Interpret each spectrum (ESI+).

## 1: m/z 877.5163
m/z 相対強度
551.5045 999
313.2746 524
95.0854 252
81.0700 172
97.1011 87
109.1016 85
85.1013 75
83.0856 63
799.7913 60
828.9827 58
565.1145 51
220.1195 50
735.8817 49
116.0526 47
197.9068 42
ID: Tentatively the lipid PI 34:0 (C43H83O13P, [M+K]+). Another ion of the same compound would help confirm this. Estimated probability 0.65. Elutes at 5.0 min.
Peak assignments: 81.0700 C6H9+; 83.0856 C6H11+; 85.1013 C6H13+; 95.0854 C7H11+; 97.1011 C7H13+; 109.1016 C8H13+; 313.2746 C19H37O3+

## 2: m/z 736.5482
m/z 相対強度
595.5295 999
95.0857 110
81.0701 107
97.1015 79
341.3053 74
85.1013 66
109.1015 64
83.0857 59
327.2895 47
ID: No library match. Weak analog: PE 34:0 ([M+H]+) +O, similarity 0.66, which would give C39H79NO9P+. Formula candidates: C39H79NO9P+ (score 0.36, explains 97%). Losses from the precursor: C2H8NO4P to 595.5295. Small ions: 109.1015 C8H13+, 97.1015 C7H13+, 95.0857 C7H11+, 85.1013 C6H13+, 83.0857 C6H11+, 81.0701 C6H9+. Elutes at 5.1 min.

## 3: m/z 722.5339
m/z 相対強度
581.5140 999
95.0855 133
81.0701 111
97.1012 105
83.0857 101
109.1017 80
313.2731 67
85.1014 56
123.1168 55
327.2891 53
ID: Ion formula probably C38H77NO9P+. Estimated probability 0.65. Elutes at 5.0 min.
Peak assignments: 81.0701 C6H9+; 83.0857 C6H11+; 85.1014 C6H13+; 95.0855 C7H11+; 97.1012 C7H13+; 109.1017 C8H13+; 123.1168 C9H15+; 313.2731 C19H37O3+; 327.2891 C20H39O3+; 581.5140 C36H69O5+

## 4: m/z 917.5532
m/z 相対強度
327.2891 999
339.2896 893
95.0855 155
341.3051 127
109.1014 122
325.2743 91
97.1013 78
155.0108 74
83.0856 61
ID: Ion C44H87O15P2+, likely [M+H]+ of C44H86O15P2; structure open. Estimated probability 0.72. Elutes at 5.0 min.
Peak assignments: 83.0856 C6H11+; 95.0855 C7H11+; 97.1013 C7H13+; 109.1014 C8H13+; 155.0108 C3H8O5P+; 325.2743 C20H37O3+; 327.2891 C20H39O3+; 339.2896 C21H39O3+; 341.3051 C21H41O3+

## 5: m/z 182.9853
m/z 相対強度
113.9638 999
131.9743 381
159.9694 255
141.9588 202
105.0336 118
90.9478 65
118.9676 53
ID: Likely inorganic or metal-containing ion. Estimated probability 0.80. Elutes at 5.0 min.

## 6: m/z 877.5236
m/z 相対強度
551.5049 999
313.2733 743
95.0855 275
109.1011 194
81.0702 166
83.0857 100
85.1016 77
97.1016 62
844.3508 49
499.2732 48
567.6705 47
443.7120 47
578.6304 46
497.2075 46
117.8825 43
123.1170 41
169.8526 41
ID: Likely the lipid PI 34:0 (C43H83O13P, [M+K]+). Another ion of the same compound would help confirm this. Estimated probability 0.79. Elutes at 5.0 min.
Peak assignments: 81.0702 C6H9+; 83.0857 C6H11+; 85.1016 C6H13+; 95.0855 C7H11+; 97.1016 C7H13+; 109.1011 C8H13+; 123.1170 C9H15+; 313.2733 C19H37O3+

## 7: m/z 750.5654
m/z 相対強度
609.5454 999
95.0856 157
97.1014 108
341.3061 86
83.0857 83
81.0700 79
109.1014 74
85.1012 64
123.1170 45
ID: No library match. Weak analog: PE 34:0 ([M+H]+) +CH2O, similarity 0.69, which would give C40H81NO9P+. Formula candidates: C40H81NO9P+ (score 0.65, explains 98%). Top candidate: [M+H]+ of C40H80NO9P. Under C40H81NO9P+: main product ions: 609.5454 C38H73O5+, 341.3061 C21H41O3+, 123.1170 C9H15+, 109.1014 C8H13+, 97.1014 C7H13+, 95.0856 C7H11+, 85.1012 C6H13+, 83.0857 C6H11+, 81.0700 C6H9+. Losses from the precursor: C2H8NO4P to 609.5454. Elutes at 5.0 min.

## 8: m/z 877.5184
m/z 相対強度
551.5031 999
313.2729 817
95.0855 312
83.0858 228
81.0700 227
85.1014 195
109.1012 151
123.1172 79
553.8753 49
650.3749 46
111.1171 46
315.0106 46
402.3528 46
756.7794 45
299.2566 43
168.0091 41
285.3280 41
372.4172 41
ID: Ion formula probably C43H83KO13P+. Another ion of the same compound would help confirm this. Estimated probability 0.50. Elutes at 5.0 min.
Peak assignments: 81.0700 C6H9+; 83.0858 C6H11+; 85.1014 C6H13+; 95.0855 C7H11+; 109.1012 C8H13+; 111.1171 C8H15+; 123.1172 C9H15+; 299.2566 C18H35O3+; 313.2729 C19H37O3+; 551.5031 C35H67O4+

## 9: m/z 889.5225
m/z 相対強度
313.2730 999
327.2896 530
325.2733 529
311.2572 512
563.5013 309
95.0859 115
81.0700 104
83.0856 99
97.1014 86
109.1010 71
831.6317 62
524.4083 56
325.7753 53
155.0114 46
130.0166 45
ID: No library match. Formula: undetermined. Small ions: 109.1010 C8H13+, 97.1014 C7H13+, 95.0859 C7H11+, 83.0856 C6H11+, 81.0700 C6H9+. Elutes at 5.0 min.

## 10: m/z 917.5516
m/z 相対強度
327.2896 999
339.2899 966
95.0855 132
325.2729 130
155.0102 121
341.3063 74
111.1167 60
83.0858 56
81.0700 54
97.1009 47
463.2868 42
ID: Ion C44H87O15P2+, likely [M+H]+ of C44H86O15P2; structure open. Estimated probability 0.72. Elutes at 4.9 min.
Peak assignments: 81.0700 C6H9+; 83.0858 C6H11+; 95.0855 C7H11+; 97.1009 C7H13+; 111.1167 C8H15+; 155.0102 C3H8O5P+; 325.2729 C20H37O3+; 327.2896 C20H39O3+; 339.2899 C21H39O3+; 341.3063 C21H41O3+

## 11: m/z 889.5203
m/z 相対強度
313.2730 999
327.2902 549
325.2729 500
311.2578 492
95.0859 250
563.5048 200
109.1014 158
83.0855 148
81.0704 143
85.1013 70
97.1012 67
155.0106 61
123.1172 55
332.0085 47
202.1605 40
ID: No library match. Formula: undetermined. Small ions: 123.1172 C9H15+, 109.1014 C8H13+, 97.1012 C7H13+, 95.0859 C7H11+, 85.1013 C6H13+, 83.0855 C6H11+, 81.0704 C6H9+. Elutes at 5.1 min.

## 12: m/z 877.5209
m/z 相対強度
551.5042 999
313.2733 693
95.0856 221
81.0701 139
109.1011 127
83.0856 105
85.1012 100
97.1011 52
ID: Likely the lipid PI 34:0 (C43H83O13P, [M+K]+). Another ion of the same compound would help confirm this. Estimated probability 0.85. Elutes at 5.0 min.
Peak assignments: 81.0701 C6H9+; 83.0856 C6H11+; 85.1012 C6H13+; 95.0856 C7H11+; 97.1011 C7H13+; 109.1011 C8H13+; 313.2733 C19H37O3+

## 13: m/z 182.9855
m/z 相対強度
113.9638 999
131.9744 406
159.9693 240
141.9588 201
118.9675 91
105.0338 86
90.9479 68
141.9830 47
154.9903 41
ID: Likely inorganic or metal-containing ion. Estimated probability 0.80. Elutes at 5.1 min.

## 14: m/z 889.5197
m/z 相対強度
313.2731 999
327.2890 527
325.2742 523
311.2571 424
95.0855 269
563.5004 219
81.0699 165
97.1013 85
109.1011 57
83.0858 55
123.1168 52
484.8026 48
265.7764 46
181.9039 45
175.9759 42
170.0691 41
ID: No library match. Formula: undetermined. Small ions: 123.1168 C9H15+, 109.1011 C8H13+, 97.1013 C7H13+, 95.0855 C7H11+, 83.0858 C6H11+, 81.0699 C6H9+. Elutes at 5.0 min.

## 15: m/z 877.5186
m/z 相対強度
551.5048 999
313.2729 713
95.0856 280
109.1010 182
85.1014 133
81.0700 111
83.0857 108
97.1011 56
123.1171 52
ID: Tentatively the lipid PI 34:0 (C43H83O13P, [M+K]+). Another ion of the same compound would help confirm this. Estimated probability 0.61. Elutes at 5.1 min.
Peak assignments: 81.0700 C6H9+; 83.0857 C6H11+; 85.1014 C6H13+; 95.0856 C7H11+; 97.1011 C7H13+; 109.1010 C8H13+; 123.1171 C9H15+; 313.2729 C19H37O3+

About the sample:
Instrument: Q-Exactive
Study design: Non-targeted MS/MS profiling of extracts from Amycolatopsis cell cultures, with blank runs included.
Run type: blank
Method: Q-Exactive LC-MS/MS
Project: Amycolatopsis Extracts
Keywords: Amycolatopsis, LC-MS/MS, extracts
